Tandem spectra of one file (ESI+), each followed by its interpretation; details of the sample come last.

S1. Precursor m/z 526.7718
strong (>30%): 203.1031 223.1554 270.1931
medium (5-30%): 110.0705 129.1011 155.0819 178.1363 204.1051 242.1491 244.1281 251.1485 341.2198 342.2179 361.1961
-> Fragments with one fitting formula: 110.0705 C5H8N3+. Formula: undetermined. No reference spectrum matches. Eluted at 3.3 min.

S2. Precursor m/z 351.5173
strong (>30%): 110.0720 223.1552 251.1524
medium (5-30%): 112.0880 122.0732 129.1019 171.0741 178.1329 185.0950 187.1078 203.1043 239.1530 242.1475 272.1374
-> Fragments with one fitting formula: 129.1019 C6H13N2O+. Formula: undetermined. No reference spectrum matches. Eluted at 3.2 min.

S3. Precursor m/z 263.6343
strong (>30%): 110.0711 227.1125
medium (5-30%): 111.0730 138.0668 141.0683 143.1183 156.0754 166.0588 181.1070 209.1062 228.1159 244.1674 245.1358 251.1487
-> Formula: undetermined. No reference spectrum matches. Eluted at 2.6 min.

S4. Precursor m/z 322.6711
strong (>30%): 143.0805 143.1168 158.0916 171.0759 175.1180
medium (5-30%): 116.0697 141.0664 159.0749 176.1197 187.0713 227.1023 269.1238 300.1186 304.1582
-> Fragments with one fitting formula: 116.0697 C5H10NO2+. Formula: undetermined. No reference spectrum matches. Eluted at 2.4 min.

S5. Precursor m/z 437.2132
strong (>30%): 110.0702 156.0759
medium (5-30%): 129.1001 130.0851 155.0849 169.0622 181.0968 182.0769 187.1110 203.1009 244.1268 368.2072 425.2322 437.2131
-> Fragments with one fitting formula: 156.0759 C6H10N3O2+, 155.0849 C12H11+, 110.0702 C5H8N3+. Candidate ion formulas, none certain: C19H29N6O6+, score 0.12. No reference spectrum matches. Eluted at 3.2 min.

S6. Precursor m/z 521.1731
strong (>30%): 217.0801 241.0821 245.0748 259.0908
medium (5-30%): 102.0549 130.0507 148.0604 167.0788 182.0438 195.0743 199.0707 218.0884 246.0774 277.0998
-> C19H29N4O13+; most likely C19H28N4O13 as [M+H]+. No structure assigned. (p = 0.82). Eluted at 3.2 min.
Peak assignments: 102.0549 C4H8NO2+ | 148.0604 C5H10NO4+ | 182.0438 C8H8NO4+ | 199.0707 C8H11N2O4+ | 217.0801 C8H13N2O5+ | 241.0821 C10H13N2O5+ | 245.0748 C9H13N2O6+ | 259.0908 C10H15N2O6+
Possible structures for C19H28N4O13 [M+H]+ (probability): NC(CC(=O)O)C(=O)NC(CCC(=O)O)C(=O)NC(CCC(=O)O)C(=O)NC(CCC(=O)O)C(=O)O (in silico), p=9% | NC(CC(=O)O)C(=O)NC(CCC(=O)O)C(=O)NC(CCC(=O)NC(CCC(=O)O)C(=O)O)C(=O)O (in silico), p=3% | something else, p=88%

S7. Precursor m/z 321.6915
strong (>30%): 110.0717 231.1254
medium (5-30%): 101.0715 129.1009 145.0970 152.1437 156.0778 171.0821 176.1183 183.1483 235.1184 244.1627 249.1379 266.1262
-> Formula: undetermined. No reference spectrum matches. Eluted at 3.2 min.

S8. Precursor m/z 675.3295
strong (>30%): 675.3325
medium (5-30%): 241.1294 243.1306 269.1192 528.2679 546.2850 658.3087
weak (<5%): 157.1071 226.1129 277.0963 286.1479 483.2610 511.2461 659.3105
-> C27H47N8O12+; most likely C27H46N8O12 as [M+H]+. No structure assigned. (p = 0.81). Eluted at 2.2 min.
Peak assignments: 157.1071 C6H13N4O+ | 226.1129 C5H16N5O5+ | 241.1294 C10H17N4O3+ | 269.1192 C6H17N6O6+ | 277.0963 C17H13N2O2+ | 286.1479 C10H24NO8+ | 546.2850 C22H40N7O9+ | 675.3325 C27H47N8O12+ (precursor)
Possible structures for C27H46N8O12 [M+H]+ (probability): CC(C)CC(NC(=O)C(CCC(=O)O)NC(=O)C(N)CCCN=C(N)N)C(=O)NC(CCC(=O)O)C(=O)NC(CCC(=O)O)C(=O)O, p=16% | CCC(C)C(NC(=O)C(CCC(=O)O)NC(=O)C(N)CCCNC(=N)N)C(=O)NC(CCC(=O)O)C(=O)NC(CCC(=O)O)C(=O)O (in silico), p=5% | something else, p=79%

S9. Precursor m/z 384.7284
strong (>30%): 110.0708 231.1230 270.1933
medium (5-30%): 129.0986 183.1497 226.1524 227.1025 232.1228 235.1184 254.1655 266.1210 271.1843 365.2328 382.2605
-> Fragments with one fitting formula: 110.0708 C5H8N3+. Formula: undetermined. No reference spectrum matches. Eluted at 3.2 min.

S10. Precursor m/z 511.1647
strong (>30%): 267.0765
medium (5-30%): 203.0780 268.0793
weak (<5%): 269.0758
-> Ion formula probably C20H32N4NaO6S2+. (p = 0.88). Eluted at 2.9 min.
Peak assignments: 203.0780 C9H12N2NaO2+

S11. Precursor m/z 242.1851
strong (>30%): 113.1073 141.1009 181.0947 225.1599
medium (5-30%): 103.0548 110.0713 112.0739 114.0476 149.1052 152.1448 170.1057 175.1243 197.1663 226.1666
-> Fragments with one fitting formula: 113.1073 C6H13N2+. Formula: undetermined. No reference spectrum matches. Eluted at 3.2 min.

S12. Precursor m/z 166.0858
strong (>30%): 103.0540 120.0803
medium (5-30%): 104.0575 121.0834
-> [M+H]+ of C9H11NO2, probably Phenylalanine, NC(Cc1ccccc1)C(=O)O. (p = 0.82). Eluted at 2.5 min.
Peak assignments: 103.0540 C8H7+ | 120.0803 C8H10N+ phenylalanine immonium
Possible structures for C9H11NO2 [M+H]+ (probability): Phenylalanine, NC(Cc1ccccc1)C(=O)O, p=82% | something else, p=18%

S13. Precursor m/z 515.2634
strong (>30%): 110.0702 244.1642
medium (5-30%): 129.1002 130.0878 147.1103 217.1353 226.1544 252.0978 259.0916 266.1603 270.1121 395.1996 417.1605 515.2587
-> Fragments with one fitting formula: 110.0702 C5H8N3+. Formula: undetermined. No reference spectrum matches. Eluted at 2.8 min.

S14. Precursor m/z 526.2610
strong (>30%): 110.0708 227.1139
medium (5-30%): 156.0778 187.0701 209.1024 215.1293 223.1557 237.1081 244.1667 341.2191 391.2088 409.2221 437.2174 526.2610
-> Tentatively CC(C)CC(NC(=O)CNC(=O)C(N)CCC(=O)O)C(=O)NC(Cc1cnc[nH]1)C(=O)NC(C)C(=O)O or a related isomer (C22H35N7O8, [M+H]+). (p = 0.52). Eluted at 2.6 min.
Peak assignments: 110.0708 C5H8N3+ | 187.0701 C7H11N2O4+ | 209.1024 C9H13N4O2+ | 215.1293 C12H15N4+ | 227.1139 C9H15N4O3+ | 526.2610 C22H36N7O8+ (precursor)
Possible structures for C22H35N7O8 [M+H]+ (probability): CC(C)CC(NC(=O)CNC(=O)C(N)CCC(=O)O)C(=O)NC(Cc1cnc[nH]1)C(=O)NC(C)C(=O)O, p=24% | CCC(C)C(NC(=O)CNC(=O)C(N)CCC(=O)O)C(=O)NC(Cc1cnc[nH]1)C(=O)NC(C)C(=O)O (in silico), p=3% | something else, p=73%

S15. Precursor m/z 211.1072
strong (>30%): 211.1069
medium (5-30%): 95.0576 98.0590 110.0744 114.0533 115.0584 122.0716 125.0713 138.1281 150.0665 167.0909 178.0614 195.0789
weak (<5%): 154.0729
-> Ion formula probably C10H15N2O3+. This scan alone may not settle the call. Eluted at 2.8 min.

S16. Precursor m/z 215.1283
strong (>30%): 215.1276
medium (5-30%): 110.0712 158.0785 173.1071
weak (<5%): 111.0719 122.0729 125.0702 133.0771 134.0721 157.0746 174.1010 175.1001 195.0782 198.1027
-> C12H15N4+; most likely C12H14N4 as [M+H]+. No structure assigned. This scan alone may not settle the call. (p = 0.92). Eluted at 2.7 min.
Peak assignments: 110.0712 C5H8N3+ | 157.0746 C10H9N2+ | 173.1071 C11H13N2+ | 174.1010 C10H12N3+ | 198.1027 C12H12N3+ | 215.1276 C12H15N4+ (precursor)

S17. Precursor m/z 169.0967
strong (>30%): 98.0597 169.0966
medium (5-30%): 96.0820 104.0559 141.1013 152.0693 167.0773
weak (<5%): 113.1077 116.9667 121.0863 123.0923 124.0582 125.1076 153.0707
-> C8H13N2O2+; most likely C8H12N2O2 as [M+H]+. No structure assigned. This scan alone may not settle the call. (p = 0.91). Eluted at 3.1 min.
Peak assignments: 98.0597 C5H8NO+ | 113.1077 C6H13N2+ | 125.1076 C7H13N2+ | 141.1013 C7H13N2O+ | 152.0693 C8H10NO2+ | 169.0966 C8H13N2O2+ (precursor)
Possible structures for C8H12N2O2 [M+H]+ (probability): Cyclo(-Ala-Pro), CC1N=C(O)C2CCCN2C1=O, p=47% | 3-methyl-6-propan-2-ylidenepiperazine-2,5-dione, CC(C)=C1NC(=O)C(C)NC1=O, p=8% | CC1C(=O)NC(=O)C2CCCN12, p=3% | something else, p=42%

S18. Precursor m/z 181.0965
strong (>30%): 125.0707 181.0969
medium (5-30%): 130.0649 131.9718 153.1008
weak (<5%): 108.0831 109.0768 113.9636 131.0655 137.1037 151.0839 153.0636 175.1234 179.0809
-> Composition C9H13N2O2+; not identified further. This scan alone may not settle the call. (p = 0.96). Eluted at 2.9 min.
Peak assignments: 125.0707 C6H9N2O+ | 153.1008 C8H13N2O+ | 181.0969 C9H13N2O2+ (precursor)

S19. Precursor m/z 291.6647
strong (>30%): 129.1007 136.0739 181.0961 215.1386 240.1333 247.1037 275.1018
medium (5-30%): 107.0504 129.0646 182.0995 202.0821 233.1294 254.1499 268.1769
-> Formula: undetermined. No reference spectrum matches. Eluted at 3.0 min.

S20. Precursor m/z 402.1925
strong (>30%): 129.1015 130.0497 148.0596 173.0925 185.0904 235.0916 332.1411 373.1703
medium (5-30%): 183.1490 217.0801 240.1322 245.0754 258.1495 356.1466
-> Fragments with one fitting formula: 130.0497 C5H8NO3+. Formula: undetermined. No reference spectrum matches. Eluted at 2.7 min.

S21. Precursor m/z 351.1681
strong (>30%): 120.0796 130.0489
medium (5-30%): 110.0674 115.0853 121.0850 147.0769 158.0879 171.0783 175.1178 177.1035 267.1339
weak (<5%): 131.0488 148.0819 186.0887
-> Fragments with one fitting formula: 130.0489 C5H8NO3+, 120.0796 C8H10N+. Formula: undetermined. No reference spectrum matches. Eluted at 2.7 min.

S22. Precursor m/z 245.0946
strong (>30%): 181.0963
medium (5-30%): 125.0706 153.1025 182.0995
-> Tentatively Cyclo(L-Pro-OMet), C[S+]([O-])CCC1NC(=O)C2CCCN2C1=O or a related isomer (C10H16N2O3S, [M+H]+). (p = 0.63). Eluted at 2.9 min.
Peak assignments: 125.0706 C6H9N2O+ | 153.1025 C8H13N2O+ | 181.0963 C9H13N2O2+
Possible structures for C10H16N2O3S [M+H]+ (probability): Cyclo(L-Pro-OMet), C[S+]([O-])CCC1NC(=O)C2CCCN2C1=O, p=63% | something else, p=37%

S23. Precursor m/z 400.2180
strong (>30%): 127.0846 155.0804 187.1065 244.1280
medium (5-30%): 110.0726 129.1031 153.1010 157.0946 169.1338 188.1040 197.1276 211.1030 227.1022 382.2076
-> C17H30N5O6+; most likely C17H29N5O6 as [M+H]+. No structure assigned. (p = 0.85). Eluted at 2.9 min.
Peak assignments: 153.1010 C8H13N2O+ | 155.0804 C7H11N2O2+ | 169.1338 C9H17N2O+ | 187.1065 C8H15N2O3+ | 197.1276 C10H17N2O2+ | 211.1030 C5H15N4O5+ | 227.1022 C10H15N2O4+ | 244.1280 C10H18N3O4+ | 382.2076 C17H28N5O5+

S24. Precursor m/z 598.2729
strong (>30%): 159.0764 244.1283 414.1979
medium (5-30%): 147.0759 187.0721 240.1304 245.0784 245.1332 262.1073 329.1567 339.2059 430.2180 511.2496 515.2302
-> Fragments with one fitting formula: 147.0759 C5H11N2O3+. Formula: undetermined. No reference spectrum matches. Eluted at 2.4 min.

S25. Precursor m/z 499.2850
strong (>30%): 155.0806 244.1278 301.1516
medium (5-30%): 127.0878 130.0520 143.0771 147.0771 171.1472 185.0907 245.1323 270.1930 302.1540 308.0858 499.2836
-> C22H39N6O7+; most likely C22H38N6O7 as [M+H]+. No structure assigned. (p = 0.81). Eluted at 3.1 min.
Peak assignments: 155.0806 C7H11N2O2+ | 185.0907 C8H13N2O3+ | 244.1278 C10H18N3O4+ | 301.1516 C14H23NO6+• | 499.2836 C22H39N6O7+ (precursor)
Possible structures for C22H38N6O7 [M+H]+ (probability): CC(C)C(N)C(=O)NC(C(=O)NCC(=O)N1CCCC1C(=O)NC(CCC(N)=O)C(=O)O)C(C)C (in silico), p=17% | something else, p=83%

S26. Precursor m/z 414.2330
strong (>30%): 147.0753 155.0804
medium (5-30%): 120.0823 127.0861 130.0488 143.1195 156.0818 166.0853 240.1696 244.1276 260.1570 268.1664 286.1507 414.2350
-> Tentatively CC(C)CC(NC(=O)CNC(=O)C1CCCN1)C(=O)NC(CCC(N)=O)C(=O)O or a related isomer (C18H31N5O6, [M+H]+). (p = 0.50). Eluted at 3.2 min.
Peak assignments: 127.0861 C6H11N2O+ | 130.0488 C5H8NO3+ | 147.0753 C5H11N2O3+ | 155.0804 C7H11N2O2+ | 166.0853 C9H12NO2+ | 240.1696 C12H22N3O2+ | 244.1276 C10H18N3O4+ | 286.1507 C11H20N5O4+ | 414.2350 C18H32N5O6+ (precursor)
Possible structures for C18H31N5O6 [M+H]+ (probability): CC(C)CC(NC(=O)CNC(=O)C1CCCN1)C(=O)NC(CCC(N)=O)C(=O)O, p=19% | CCC(C)C(NC(=O)CNC(=O)C1CCCN1)C(=O)NC(CCC(N)=O)C(=O)O (in silico), p=5% | something else, p=76%

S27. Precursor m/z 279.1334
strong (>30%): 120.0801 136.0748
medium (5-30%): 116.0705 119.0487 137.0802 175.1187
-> Tentatively tyrosyl-proline, NC(Cc1ccc(O)cc1)C(=O)N1CCCC1C(=O)O or a related isomer (C14H18N2O4, [M+H]+). (p = 0.51). Eluted at 3.0 min.
Peak assignments: 116.0705 C5H10NO2+ | 119.0487 C8H7O+ | 120.0801 C8H10N+ | 136.0748 C8H10NO+
Possible structures for C14H18N2O4 [M+H]+ (probability): tyrosyl-proline, NC(Cc1ccc(O)cc1)C(=O)N1CCCC1C(=O)O, p=51% | something else, p=49%

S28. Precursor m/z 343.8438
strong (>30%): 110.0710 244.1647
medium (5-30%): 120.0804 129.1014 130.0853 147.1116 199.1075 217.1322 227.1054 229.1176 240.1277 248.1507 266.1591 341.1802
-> Fragments with one fitting formula: 120.0804 C8H10N+. Formula: undetermined. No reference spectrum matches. Eluted at 2.8 min.

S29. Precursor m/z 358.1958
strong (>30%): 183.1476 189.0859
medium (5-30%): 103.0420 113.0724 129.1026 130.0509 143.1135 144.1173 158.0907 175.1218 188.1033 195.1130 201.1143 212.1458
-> C16H28N3O6+; most likely C16H27N3O6 as [M+H]+. No structure assigned. This scan alone may not settle the call. (p = 0.86). Eluted at 2.4 min.
Peak assignments: 129.1026 C6H13N2O+ | 175.1218 C11H15N2+ | 183.1476 C10H19N2O+ | 189.0859 C7H13N2O4+ | 195.1130 C10H15N2O2+

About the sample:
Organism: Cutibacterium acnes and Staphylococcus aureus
Acquired on: maXis
Study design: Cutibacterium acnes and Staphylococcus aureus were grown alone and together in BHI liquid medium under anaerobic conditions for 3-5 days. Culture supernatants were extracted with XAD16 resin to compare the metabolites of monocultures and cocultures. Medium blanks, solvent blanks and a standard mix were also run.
Strain: KPA171202 and JE2
Medium: BHI liquid medium
Method: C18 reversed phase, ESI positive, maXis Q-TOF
Material: culture supernatant XAD16 extract
Setting: anaerobic culture
Treatment: coculture
Title: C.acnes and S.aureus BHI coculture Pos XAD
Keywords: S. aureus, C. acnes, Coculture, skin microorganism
